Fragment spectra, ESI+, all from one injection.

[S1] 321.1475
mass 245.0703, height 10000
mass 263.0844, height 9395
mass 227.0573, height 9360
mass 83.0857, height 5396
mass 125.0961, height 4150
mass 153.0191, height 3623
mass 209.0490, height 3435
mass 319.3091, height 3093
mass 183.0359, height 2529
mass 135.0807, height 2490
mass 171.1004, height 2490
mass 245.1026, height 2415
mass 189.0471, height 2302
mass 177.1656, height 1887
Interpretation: By mass alone: 83.0857 C6H11+. Observed at 269 s.

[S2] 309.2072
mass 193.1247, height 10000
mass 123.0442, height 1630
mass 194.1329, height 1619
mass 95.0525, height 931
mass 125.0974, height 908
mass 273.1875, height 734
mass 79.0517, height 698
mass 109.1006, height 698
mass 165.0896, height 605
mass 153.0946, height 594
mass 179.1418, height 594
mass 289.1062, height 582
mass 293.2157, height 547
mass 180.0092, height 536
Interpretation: Ion formula C18H29O4+; adduct and structure open. A better scan would help confirm this. Some main peaks are unassigned, so the spectrum may be mixed. Observed at 305 s.

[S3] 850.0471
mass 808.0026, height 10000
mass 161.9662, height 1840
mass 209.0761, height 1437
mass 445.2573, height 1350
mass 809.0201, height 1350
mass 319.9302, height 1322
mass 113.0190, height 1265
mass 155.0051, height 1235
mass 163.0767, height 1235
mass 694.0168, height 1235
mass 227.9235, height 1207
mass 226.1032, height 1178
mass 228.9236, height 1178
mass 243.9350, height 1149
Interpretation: Neutral losses: C3H6 to 808.0026. Observed at 457 s.

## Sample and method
Species: Homo sapiens
Acquired on: maXis
Clinical group: vaginal birth
Treatment: antibiotic use within <1 month
Extract: 90% EtOH
Material: stool
Dataset: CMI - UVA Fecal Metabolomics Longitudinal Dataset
